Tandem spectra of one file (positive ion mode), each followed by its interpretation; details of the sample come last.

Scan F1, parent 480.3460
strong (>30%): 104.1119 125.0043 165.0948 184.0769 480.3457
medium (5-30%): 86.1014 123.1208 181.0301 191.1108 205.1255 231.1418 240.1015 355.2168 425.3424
Ion formula C24H51NO6P+; adduct and structure open. RT = 405 s

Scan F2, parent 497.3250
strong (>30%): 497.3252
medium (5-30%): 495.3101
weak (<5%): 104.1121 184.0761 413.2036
Ion formula probably C29H46NaO5+. This scan alone may not settle the call. RT = 410 s

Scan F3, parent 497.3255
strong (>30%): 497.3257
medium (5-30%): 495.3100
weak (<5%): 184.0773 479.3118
Ion formula probably C29H46NaO5+. This scan alone may not settle the call. RT = 412 s

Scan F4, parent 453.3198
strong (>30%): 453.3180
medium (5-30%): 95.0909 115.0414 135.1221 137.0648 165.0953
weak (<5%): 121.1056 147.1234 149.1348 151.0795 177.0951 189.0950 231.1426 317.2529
Ion formula C24H46NaO6+; adduct and structure open. This scan alone may not settle the call. RT = 412 s

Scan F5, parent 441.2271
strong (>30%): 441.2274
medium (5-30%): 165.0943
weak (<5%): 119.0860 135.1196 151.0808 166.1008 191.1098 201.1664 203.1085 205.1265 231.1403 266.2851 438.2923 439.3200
COCC(Cc1ccc(OC)c(OC)c1)C(COC)Cc1ccc(OC)c(OC)c1 or a close isomer (C24H34O6, [M+Na]+). This scan alone may not settle the call. RT = 414 s.
Fragment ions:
m/z 441.2274 precursor
m/z 205.1265 C13H17O2+
m/z 203.1085 C13H15O2+
m/z 201.1664 C15H21+
m/z 191.1098 C12H15O2+
m/z 165.0943 C10H13O2+
m/z 135.1196 C10H15+
Ranked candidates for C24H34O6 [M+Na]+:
COCC(Cc1ccc(OC)c(OC)c1)C(COC)Cc1ccc(OC)c(OC)c1 0.18
none of these 0.82

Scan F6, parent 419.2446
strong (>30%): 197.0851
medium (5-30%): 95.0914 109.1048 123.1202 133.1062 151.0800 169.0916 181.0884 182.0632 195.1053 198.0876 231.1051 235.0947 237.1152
Ion formula probably C24H35O6+. This scan alone may not settle the call. Some main peaks are unassigned, so the spectrum may be mixed. RT = 415 s

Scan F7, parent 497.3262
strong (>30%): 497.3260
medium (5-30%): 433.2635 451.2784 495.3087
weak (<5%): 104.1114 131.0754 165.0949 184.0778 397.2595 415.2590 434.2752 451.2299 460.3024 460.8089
Ion formula probably C29H46NaO5+. This scan alone may not settle the call. RT = 420 s

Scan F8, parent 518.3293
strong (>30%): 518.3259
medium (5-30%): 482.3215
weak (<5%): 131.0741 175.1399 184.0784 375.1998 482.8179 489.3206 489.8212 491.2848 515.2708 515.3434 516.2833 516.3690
Ion formula probably C26H49NO7P+. This scan alone may not settle the call. RT = 422 s

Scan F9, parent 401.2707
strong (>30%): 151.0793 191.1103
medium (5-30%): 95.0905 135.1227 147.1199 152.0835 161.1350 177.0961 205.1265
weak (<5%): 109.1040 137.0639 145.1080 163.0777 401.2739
Ion formula probably C25H37O4+. Some main peaks are unassigned, so the spectrum may be mixed. RT = 427 s

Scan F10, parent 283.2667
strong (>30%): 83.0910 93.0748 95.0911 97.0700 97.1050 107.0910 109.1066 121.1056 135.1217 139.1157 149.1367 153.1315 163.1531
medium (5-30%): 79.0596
Ion formula probably C18H35O2+. This scan alone may not settle the call. Some main peaks are unassigned, so the spectrum may be mixed. RT = 428 s

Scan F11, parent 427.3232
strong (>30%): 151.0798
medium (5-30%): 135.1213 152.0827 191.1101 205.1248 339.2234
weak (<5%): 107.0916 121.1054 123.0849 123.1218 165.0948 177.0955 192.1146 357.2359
Ion formula probably C28H43O3+. Some main peaks are unassigned, so the spectrum may be mixed. RT = 428 s

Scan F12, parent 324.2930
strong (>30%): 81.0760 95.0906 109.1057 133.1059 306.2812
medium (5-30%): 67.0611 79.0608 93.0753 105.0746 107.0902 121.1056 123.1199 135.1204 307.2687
Ion formula probably C20H38NO2+. This scan alone may not settle the call. Some main peaks are unassigned, so the spectrum may be mixed. RT = 430 s

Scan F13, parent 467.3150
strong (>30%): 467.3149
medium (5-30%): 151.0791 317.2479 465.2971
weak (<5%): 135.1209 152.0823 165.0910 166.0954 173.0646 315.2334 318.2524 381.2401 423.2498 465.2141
Ion formula probably C28H44NaO4+. This scan alone may not settle the call. RT = 431 s

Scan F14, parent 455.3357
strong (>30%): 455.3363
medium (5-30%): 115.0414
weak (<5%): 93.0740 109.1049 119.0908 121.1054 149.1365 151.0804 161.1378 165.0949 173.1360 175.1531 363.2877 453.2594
Likely formula C24H48O6 ([M+Na]+, ion C24H48NaO6+). This scan alone may not settle the call. RT = 432 s.
Fragment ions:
m/z 455.3363 precursor
m/z 363.2877 C21H40NaO3+ loss of C3H8O3
m/z 173.1360 C13H17+
m/z 115.0414 C5H7O3+

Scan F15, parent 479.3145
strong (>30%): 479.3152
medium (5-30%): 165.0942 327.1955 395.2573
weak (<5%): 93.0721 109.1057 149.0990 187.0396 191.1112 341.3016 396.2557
Likely formula C29H44O4 ([M+Na]+, ion C29H44NaO4+). RT = 449 s.
Fragment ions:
m/z 479.3152 precursor
m/z 395.2573 C24H36NaO3+ loss of C5H8O
m/z 165.0942 C10H13O2+
m/z 149.0990 C10H13O+
m/z 93.0721 C7H9+
Ranked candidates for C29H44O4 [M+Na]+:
CC(C)=CC(O)C(O)C(C)=CCCC(C)=CCCC1(C)CCc2c(C)c(O)c(C)c(C)c2O1 (in silico) 0.08
CC(=CCCC(C)=CCCC1(C)CCc2c(C)c(O)c(C)c(C)c2O1)CCC=C(CO)CO 0.04
none of these 0.88

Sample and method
Sample origin: Mus musculus
MS platform: impact
Preparation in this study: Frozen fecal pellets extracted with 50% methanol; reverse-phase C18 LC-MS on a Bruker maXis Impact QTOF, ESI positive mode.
Health: Chagas disease (infected)
Time: day 3 post-infection
Latitude and longitude as deposited: 32.84 N, 117.26 W
Extract: 50% methanol
Method: LC-MS C18 positive ESI, maXis Impact
Infection phase: post
Treatment: Trypanosoma cruzi infection (CL+Luc)
Material: feces
MassIVE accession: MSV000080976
